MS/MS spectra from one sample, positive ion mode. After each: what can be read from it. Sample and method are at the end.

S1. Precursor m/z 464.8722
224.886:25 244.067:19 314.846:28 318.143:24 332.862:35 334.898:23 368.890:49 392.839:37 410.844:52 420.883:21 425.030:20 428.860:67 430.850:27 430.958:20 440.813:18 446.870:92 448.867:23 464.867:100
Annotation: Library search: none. No formula scored well. Losses from the precursor: CO2 to 420.883, 3 H2O to 410.844. RT 98 s.

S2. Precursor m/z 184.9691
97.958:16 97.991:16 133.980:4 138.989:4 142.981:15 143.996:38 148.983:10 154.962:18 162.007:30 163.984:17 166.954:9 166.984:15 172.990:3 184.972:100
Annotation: Reads as inorganic or metal-containing ion. A better scan would help confirm this. Confidence 0.78. RT 99 s.

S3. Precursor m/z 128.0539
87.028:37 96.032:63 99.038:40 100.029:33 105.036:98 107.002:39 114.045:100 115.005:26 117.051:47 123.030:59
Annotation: Ion formula probably C6H10NS+. A better scan would help confirm this. Some main peaks are unassigned, so the spectrum may be mixed. RT 100 s.

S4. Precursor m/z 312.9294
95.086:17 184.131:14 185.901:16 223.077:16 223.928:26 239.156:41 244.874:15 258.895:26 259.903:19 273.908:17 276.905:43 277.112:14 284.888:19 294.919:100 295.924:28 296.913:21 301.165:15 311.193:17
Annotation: Reads as inorganic or metal-containing ion. A better scan would help confirm this. Confidence 0.74. RT 101 s.

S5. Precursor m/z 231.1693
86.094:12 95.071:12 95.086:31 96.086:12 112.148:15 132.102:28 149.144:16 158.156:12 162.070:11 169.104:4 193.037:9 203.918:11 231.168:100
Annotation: Ion formula probably C11H23N2O3+. A better scan would help confirm this. RT 102 s.

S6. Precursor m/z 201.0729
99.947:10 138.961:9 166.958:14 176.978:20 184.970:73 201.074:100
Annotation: Reads as inorganic or metal-containing ion. A better scan would help confirm this. Confidence 0.70. RT 102 s.

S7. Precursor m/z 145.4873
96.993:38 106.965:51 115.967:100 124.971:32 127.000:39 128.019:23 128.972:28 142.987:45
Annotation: Reads as inorganic or metal-containing ion. A better scan would help confirm this. Confidence 0.75. RT 104 s.

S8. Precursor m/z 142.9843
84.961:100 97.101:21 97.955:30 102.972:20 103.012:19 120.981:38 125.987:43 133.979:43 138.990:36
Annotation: Reads as inorganic or metal-containing ion. Confidence 0.80. RT 106 s.

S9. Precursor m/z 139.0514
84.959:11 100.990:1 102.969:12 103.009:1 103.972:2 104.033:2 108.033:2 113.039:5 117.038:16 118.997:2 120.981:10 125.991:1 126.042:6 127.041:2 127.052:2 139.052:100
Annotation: Reads as inorganic or metal-containing ion. Confidence 0.80. RT 108 s.

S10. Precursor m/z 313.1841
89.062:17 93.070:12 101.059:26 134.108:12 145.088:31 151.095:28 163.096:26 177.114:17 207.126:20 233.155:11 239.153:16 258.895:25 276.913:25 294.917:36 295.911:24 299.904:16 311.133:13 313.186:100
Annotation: Composition C13H29O8+; not identified further. A better scan would help confirm this. RT 110 s.

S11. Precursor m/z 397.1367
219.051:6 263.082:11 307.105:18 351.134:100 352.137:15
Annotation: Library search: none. Candidate ion formulas, none certain: C16H21N4O8+ (score 0.21, explains 88%). Losses from the precursor: CH2O2 to 351.134. RT 113 s.

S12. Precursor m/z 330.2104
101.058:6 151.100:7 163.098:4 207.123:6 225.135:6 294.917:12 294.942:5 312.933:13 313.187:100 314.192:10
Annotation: Ion formula probably C13H32NO8+. Another ion of the same compound would help confirm this. Confidence 0.64. RT 113 s.
Peak assignments: 101.058 C5H9O2+ | 163.098 C7H15O4+ (loss of C6H17NO4) | 225.135 C9H21O6+ (loss of C4H11NO2) | 313.187 C13H29O8+ (loss of NH3)

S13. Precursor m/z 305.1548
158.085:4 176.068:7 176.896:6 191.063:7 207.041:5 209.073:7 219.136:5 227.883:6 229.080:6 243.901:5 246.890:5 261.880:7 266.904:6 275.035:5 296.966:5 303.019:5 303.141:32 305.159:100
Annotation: Ion formula probably C12H26NaO7+. Another ion of the same compound would help confirm this. RT 115 s.

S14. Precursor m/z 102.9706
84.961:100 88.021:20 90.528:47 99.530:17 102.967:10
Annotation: Reads as inorganic or metal-containing ion. A better scan would help confirm this. Confidence 0.78. RT 116 s.

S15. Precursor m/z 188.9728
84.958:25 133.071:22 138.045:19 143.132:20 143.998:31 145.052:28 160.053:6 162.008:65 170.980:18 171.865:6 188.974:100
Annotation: Reads as inorganic or metal-containing ion. A better scan would help confirm this. Confidence 0.72. RT 117 s.

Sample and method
Sample origin: Homo sapiens
Instrument: maXis
Preparation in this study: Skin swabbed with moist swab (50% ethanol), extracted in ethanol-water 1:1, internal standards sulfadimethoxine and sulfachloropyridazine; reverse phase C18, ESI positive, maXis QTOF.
Extract: ethanol-water 1:1
Method: C18 reverse phase, ESI positive, maXis
Clinical group: healthy
Material: facial skin swab
Project: Shiseido skin samples
Tags: skin, beauty products
